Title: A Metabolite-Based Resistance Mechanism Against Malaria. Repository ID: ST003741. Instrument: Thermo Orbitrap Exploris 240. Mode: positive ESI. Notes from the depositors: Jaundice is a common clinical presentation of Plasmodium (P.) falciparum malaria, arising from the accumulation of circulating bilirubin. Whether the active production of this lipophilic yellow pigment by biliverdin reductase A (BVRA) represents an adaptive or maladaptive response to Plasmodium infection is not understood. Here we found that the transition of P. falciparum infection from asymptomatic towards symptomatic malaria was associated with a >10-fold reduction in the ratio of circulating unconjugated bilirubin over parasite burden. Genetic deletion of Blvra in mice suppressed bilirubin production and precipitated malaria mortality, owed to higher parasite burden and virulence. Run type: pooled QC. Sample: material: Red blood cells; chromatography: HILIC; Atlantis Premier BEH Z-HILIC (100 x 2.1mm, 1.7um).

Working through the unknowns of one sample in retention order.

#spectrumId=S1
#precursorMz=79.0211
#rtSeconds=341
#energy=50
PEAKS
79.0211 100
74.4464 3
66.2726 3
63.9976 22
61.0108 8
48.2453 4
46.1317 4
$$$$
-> [M+H]+ of C2H6OS: Dimethyl sulfoxide, C[S+](C)[O-].
Possible structures for C2H6OS [M+H]+ (probability): Dimethyl sulfoxide, C[S+](C)[O-] 90% | something else 10%
Assigned peaks: 61.0108 C2H5S+ | 79.0211 C2H7OS+ (precursor)

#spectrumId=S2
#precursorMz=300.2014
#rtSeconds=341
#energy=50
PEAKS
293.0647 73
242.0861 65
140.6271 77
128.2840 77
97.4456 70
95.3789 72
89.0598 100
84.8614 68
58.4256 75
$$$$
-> Ion formula probably C12H30NO7+. This ion alone may not settle the call. Much of the strong signal is not assigned to this ion.

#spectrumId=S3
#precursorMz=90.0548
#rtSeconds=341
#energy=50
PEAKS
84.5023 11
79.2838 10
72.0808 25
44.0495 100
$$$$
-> Tentatively Alanine, CC(N)C(=O)O (C3H7NO2, [M+H]+).
Possible structures for C3H7NO2 [M+H]+ (probability): Alanine, CC(N)C(=O)O 51% | Sarcosine, CNCC(=O)O 13% | something else 36%
Assigned peaks: 44.0495 C2H6N+

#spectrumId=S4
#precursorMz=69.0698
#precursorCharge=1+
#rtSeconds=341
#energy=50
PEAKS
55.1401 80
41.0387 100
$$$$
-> Ion formula C5H9+; adduct and structure open. A better scan would help confirm this.
Assigned peaks: 41.0387 C3H5+

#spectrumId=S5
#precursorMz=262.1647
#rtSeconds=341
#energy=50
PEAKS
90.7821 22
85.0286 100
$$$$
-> Ion formula probably C12H24NO5+. A better scan would help confirm this.
Assigned peaks: 85.0286 C4H5O2+

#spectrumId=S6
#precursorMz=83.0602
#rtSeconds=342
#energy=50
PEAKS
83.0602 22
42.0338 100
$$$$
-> Ion formula C4H7N2+; adduct and structure open. A better scan would help confirm this.
Assigned peaks: 42.0338 C2H4N+ | 83.0602 C4H7N2+ (precursor)

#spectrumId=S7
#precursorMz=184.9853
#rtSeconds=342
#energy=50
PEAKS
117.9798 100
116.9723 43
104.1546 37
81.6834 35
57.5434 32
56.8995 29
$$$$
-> Reads as inorganic or metal-containing ion. A better scan would help confirm this.

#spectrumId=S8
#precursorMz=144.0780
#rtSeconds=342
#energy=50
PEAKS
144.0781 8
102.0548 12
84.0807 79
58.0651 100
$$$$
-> Ion formula probably C8H11NNa+. This ion alone may not settle the call. The spectrum may be mixed.
Assigned peaks: 58.0651 C3H8N+ | 84.0807 C5H10N+ | 144.0781 C8H11NNa+ (precursor)

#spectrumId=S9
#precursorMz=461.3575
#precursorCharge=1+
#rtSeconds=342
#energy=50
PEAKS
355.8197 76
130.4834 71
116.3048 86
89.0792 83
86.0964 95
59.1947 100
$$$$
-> Ion formula C24H49N2O6+; adduct and structure open. A better scan would help confirm this. Much of the strong signal is not assigned to this ion.

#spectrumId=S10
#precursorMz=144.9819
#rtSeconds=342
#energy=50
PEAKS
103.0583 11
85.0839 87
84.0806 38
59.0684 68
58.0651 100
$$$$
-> Reads as inorganic or metal-containing ion. A better scan would help confirm this. The spectrum may be mixed.

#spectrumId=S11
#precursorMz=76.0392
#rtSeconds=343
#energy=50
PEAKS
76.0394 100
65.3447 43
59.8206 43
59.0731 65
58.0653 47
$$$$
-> Ion formula C2H6NO2+; adduct and structure open. Much of the strong signal is not assigned to this ion.

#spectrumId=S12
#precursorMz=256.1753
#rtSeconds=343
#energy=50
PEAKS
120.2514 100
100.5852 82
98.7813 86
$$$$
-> Ion formula C10H26NO6+; adduct and structure open. This ion alone may not settle the call. Much of the strong signal is not assigned to this ion.

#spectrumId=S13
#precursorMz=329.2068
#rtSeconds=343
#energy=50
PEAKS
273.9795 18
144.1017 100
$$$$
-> Ion formula probably C16H29N2O5+. A better scan would help confirm this.
Assigned peaks: 144.1017 C7H14NO2+

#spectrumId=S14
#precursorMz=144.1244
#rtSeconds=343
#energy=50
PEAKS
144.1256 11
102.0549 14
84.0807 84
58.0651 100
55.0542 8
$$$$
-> Ion formula probably C5H14N5+. The spectrum may be mixed.
Assigned peaks: 58.0651 C3H8N+ | 144.1256 C5H14N5+ (precursor)

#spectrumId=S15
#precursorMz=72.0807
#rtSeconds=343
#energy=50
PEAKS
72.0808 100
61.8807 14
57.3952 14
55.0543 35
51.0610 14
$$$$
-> Ion formula C4H10N+; adduct and structure open. A better scan would help confirm this.

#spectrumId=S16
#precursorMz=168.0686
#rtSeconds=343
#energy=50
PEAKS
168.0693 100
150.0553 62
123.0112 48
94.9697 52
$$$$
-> Ion formula C5H14NO3S+; adduct and structure open. A better scan would help confirm this.

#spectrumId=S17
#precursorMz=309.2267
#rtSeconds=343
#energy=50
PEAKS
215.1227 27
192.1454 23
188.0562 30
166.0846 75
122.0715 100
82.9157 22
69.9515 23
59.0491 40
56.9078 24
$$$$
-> Ion formula probably C15H33O6+. A better scan would help confirm this. The spectrum may be mixed.

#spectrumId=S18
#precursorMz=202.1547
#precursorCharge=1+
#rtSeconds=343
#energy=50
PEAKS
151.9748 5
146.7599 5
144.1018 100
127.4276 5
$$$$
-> Ion formula C9H20N3O2+; adduct and structure open. A better scan would help confirm this.
Assigned peaks: 144.1018 C7H14NO2+

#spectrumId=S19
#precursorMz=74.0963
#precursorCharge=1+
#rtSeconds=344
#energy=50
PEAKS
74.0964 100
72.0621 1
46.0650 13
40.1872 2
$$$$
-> Ion formula C4H12N+; adduct and structure open. Likely class: Organonitrogen compounds. A better scan would help confirm this.
Assigned peaks: 46.0650 C2H8N+ | 74.0964 C4H12N+ (precursor)

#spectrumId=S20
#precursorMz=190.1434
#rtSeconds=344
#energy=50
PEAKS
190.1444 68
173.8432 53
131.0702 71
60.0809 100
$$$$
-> C9H20NO3+; most likely C9H19NO3 as [M+H]+. No structure assigned.
Assigned peaks: 60.0809 C3H10N+ | 131.0702 C6H11O3+ | 190.1444 C9H20NO3+ (precursor)

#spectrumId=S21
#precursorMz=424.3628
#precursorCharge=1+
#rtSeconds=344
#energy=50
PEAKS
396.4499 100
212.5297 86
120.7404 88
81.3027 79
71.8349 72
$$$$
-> Ion formula probably C22H50NO6+. A better scan would help confirm this. Much of the strong signal is not assigned to this ion.

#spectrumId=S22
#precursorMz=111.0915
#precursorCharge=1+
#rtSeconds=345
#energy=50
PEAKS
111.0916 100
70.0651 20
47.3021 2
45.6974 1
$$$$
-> Ion formula C6H11N2+; adduct and structure open. A better scan would help confirm this.
Assigned peaks: 70.0651 C4H8N+ | 111.0916 C6H11N2+ (precursor)

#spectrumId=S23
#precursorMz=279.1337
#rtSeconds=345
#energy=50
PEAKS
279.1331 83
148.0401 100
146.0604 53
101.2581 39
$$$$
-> Ion formula probably C14H19N2O4+. A better scan would help confirm this.
Assigned peaks: 146.0604 C9H8NO+ | 148.0401 C8H6NO2+ | 279.1331 C14H19N2O4+ (precursor)

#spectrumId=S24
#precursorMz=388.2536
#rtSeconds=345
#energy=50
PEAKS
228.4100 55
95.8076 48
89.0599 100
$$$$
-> Ion formula probably C16H38NO9+. A better scan would help confirm this. Much of the strong signal is not assigned to this ion.

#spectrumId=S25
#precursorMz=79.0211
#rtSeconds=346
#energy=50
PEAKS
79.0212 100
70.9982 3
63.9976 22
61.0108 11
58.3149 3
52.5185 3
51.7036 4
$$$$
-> [M+H]+ of C2H6OS; a weak lead is Dimethyl sulfoxide, C[S+](C)[O-] or something close to it.
Possible structures for C2H6OS [M+H]+ (probability): Dimethyl sulfoxide, C[S+](C)[O-] 43% | 2-Mercaptoethanol, OCCS 9% | 1-sulfanylethanol, CC(O)S 6% | something else 42%
Assigned peaks: 61.0108 C2H5S+ | 79.0212 C2H7OS+ (precursor)

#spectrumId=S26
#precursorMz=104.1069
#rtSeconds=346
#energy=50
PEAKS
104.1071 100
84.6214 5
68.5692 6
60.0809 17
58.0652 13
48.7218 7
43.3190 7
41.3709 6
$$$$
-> [M]+ of C5H14NO, probably Choline, C[N+](C)(C)CCO.

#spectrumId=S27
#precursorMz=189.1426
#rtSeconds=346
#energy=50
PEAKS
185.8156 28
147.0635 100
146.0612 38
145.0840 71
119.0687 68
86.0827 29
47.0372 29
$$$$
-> Reads as siloxane background ion. A better scan would help confirm this. The spectrum may be mixed.

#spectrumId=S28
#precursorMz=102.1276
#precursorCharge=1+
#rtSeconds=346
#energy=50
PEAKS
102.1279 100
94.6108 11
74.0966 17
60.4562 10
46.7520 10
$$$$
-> Ion formula C6H16N+; adduct and structure open. A better scan would help confirm this.

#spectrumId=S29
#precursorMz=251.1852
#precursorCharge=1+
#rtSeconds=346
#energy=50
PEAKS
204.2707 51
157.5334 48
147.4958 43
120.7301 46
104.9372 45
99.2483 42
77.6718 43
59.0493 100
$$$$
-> Ion formula probably C12H27O5+. A better scan would help confirm this. Much of the strong signal is not assigned to this ion.

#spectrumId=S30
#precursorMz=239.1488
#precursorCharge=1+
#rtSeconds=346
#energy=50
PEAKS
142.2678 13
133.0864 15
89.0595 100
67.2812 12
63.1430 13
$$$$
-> Ion formula C10H23O6+; adduct and structure open. A better scan would help confirm this.
Possible structures for C10H22O6 [M+H]+ (probability): pentaethylene glycol, OCCOCCOCCOCCOCCO 28% | something else 72%
Assigned peaks: 89.0595 C4H9O2+ | 133.0864 C6H13O3+

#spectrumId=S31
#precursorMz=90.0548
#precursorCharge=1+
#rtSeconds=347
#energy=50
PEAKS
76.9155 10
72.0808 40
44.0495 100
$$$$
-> C3H8NO2+; most likely C3H7NO2 as [M+H]+. No structure assigned.
Possible structures for C3H7NO2 [M+H]+ (probability): Alanine, CC(N)C(=O)O 14% | beta-Alanine, NCCC(=O)O 4% | Sarcosine, CNCC(=O)O 4% | something else 78%
Assigned peaks: 44.0495 C2H6N+

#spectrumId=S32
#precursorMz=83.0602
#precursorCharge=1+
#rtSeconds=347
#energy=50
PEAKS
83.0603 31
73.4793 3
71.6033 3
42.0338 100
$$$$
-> Ion formula C4H7N2+; adduct and structure open. A better scan would help confirm this.
Assigned peaks: 42.0338 C2H4N+ | 83.0603 C4H7N2+ (precursor)

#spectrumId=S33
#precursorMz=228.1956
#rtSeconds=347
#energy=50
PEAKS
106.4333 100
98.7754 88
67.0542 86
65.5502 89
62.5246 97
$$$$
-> Ion formula C13H26NO2+; adduct and structure open. A better scan would help confirm this. Much of the strong signal is not assigned to this ion.

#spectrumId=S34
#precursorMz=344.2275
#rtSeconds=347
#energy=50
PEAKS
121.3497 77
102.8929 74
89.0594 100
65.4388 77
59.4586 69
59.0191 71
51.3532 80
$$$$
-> Tentatively heptaethylene glycol, OCCOCCOCCOCCOCCOCCOCCO (C14H30O8, [M+NH4]+). Much of the strong signal is not assigned to this ion.
